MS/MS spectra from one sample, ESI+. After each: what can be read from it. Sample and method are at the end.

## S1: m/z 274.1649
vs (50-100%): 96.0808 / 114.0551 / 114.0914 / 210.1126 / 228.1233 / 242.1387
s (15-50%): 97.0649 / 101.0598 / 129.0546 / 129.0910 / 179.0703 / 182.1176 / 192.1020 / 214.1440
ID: [M+H]+ of C13H23NO5; a weak lead is 6-[(6-methoxy-6-oxohexyl)amino]-6-oxohexanoic acid, COC(=O)CCCCCNC(=O)CCCCC(=O)O or something close to it. Likely class: Fatty Acyls. Retention time: 342 s.
Candidates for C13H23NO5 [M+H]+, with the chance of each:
COC(=O)CCCCCNC(=O)CCCC(=O)OC (in silico): 0.11
6-[(6-methoxy-6-oxohexyl)amino]-6-oxohexanoic acid, COC(=O)CCCCCNC(=O)CCCCC(=O)O: 0.04
other: 0.85
Fragment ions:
m/z 96.0808 C6H10N+ (loss of C7H14O5)
m/z 97.0649 C6H9O+ (loss of C7H15NO4)
m/z 101.0598 C5H9O2+ (loss of C8H15NO3)
m/z 114.0551 C5H8NO2+ (loss of C8H16O3)
m/z 114.0914 C6H12NO+ (loss of C7H12O4)
m/z 129.0546 C6H9O3+ (loss of C7H15NO2)
m/z 129.0910 C7H13O2+ (loss of C6H11NO3)
m/z 179.0703 C10H11O3+ (loss of C3H13NO2)
m/z 182.1176 C10H16NO2+ (loss of C3H8O3)
m/z 192.1020 C11H14NO2+ (loss of C2H10O3)
m/z 210.1126 C11H16NO3+ (loss of C2H8O2)
m/z 214.1440 C11H20NO3+ (loss of C2H4O2)
m/z 228.1233 C11H18NO4+ (loss of C2H6O)
m/z 242.1387 C12H20NO4+ (loss of CH4O)

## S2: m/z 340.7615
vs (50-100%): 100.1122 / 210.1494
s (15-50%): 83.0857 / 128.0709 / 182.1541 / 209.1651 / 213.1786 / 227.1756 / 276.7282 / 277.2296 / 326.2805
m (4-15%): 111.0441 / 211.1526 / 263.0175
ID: Fragments with one fitting formula: 128.0709 C6H10NO2+, 111.0441 C6H7O2+, 100.1122 C6H14N+, 83.0857 C6H11+. Formula: undetermined. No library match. Retention time: 332 s.

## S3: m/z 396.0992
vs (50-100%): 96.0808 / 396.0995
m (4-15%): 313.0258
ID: Ranked ion formulas (unconfirmed): C21H19NO5P+ (94% of fragment height); C14H23ClN3O6S+ (100% of fragment height). If C21H19NO5P+: fragments: 313.0258 C16H10O5P+, 96.0808 C6H10N+. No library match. Retention time: 340 s.

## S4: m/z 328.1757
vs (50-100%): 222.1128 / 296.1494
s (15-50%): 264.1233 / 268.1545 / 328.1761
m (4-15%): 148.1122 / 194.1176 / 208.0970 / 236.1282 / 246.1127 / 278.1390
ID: C16H26NO6+; most likely C16H25NO6 as [M+H]+. No structure assigned. Retention time: 328 s.
Fragment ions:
m/z 148.1122 C10H14N+ (loss of C6H12O6)
m/z 194.1176 C11H16NO2+ (loss of C5H10O4)
m/z 208.0970 C11H14NO3+ (loss of C5H12O3)
m/z 222.1128 C12H16NO3+ (loss of C4H10O3)
m/z 236.1282 C13H18NO3+ (loss of C3H8O3)
m/z 246.1127 C14H16NO3+ (loss of C2H10O3)
m/z 264.1233 C14H18NO4+ (loss of C2H8O2)
m/z 268.1545 C14H22NO4+ (loss of C2H4O2)
m/z 278.1390 C15H20NO4+ (loss of CH6O2)
m/z 296.1494 C15H22NO5+ (loss of CH4O)
m/z 328.1761 C16H26NO6+ (precursor)

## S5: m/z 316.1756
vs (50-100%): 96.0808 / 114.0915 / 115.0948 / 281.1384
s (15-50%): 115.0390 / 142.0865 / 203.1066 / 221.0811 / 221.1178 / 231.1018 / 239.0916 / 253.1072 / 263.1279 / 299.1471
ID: Tentative composition C15H26NO6+. Retention time: 326 s.
Fragment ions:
m/z 115.0390 C5H7O3+
m/z 203.1066 C13H15O2+ (loss of C2H11NO4)
m/z 221.0811 C12H13O4+ (loss of C3H13NO2)
m/z 221.1178 C13H17O3+ (loss of C2H9NO3)
m/z 231.1018 C14H15O3+ (loss of CH11NO3)
m/z 239.0916 C12H15O5+ (loss of C3H11NO)
m/z 253.1072 C13H17O5+ (loss of C2H9NO)
m/z 263.1279 C15H19O4+ (loss of 2 H2O + NH3)
m/z 281.1384 C15H21O5+ (loss of H2O + NH3)

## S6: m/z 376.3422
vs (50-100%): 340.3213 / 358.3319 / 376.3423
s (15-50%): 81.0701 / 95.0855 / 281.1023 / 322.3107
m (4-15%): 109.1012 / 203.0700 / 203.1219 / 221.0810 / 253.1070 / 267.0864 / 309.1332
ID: Tentative composition C21H46NO4+. Retention time: 339 s.
Fragment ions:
m/z 81.0701 C6H9+
m/z 95.0855 C7H11+
m/z 109.1012 C8H13+
m/z 322.3107 C21H40NO+ (loss of 3 H2O)
m/z 340.3213 C21H42NO2+ (loss of 2 H2O)
m/z 358.3319 C21H44NO3+ (loss of H2O)
m/z 376.3423 C21H46NO4+ (precursor)

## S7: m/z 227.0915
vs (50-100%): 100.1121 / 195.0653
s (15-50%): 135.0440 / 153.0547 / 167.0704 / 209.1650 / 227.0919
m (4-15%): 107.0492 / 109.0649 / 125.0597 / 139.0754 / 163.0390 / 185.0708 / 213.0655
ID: C11H15O5+; most likely C11H14O5 as [M+H]+. No structure assigned. Retention time: 337 s.
Fragment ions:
m/z 107.0492 C7H7O+ (loss of C4H8O4)
m/z 109.0649 C7H9O+ (loss of C4H6O4)
m/z 125.0597 C7H9O2+ (loss of C4H6O3)
m/z 135.0440 C8H7O2+ (loss of C3H8O3)
m/z 139.0754 C8H11O2+ (loss of C3H4O3)
m/z 153.0547 C8H9O3+ (loss of C3H6O2)
m/z 163.0390 C9H7O3+ (loss of C2H8O2)
m/z 167.0704 C9H11O3+ (loss of C2H4O2)
m/z 195.0653 C10H11O4+ (loss of CH4O)
m/z 227.0919 C11H15O5+ (precursor)

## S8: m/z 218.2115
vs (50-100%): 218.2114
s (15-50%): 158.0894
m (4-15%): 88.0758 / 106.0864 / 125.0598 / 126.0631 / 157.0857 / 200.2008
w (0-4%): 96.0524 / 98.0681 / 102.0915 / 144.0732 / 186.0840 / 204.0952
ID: Tentative composition C12H28NO2+. Retention time: 335 s.

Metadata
Source given for the study: environmental samples
Mass spectrometer: Q Exactive
Extract: solid phase extraction (PPL), methanol
Method: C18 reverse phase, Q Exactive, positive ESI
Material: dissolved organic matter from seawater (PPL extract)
Dataset: Lab ETNP 2017 and 2018
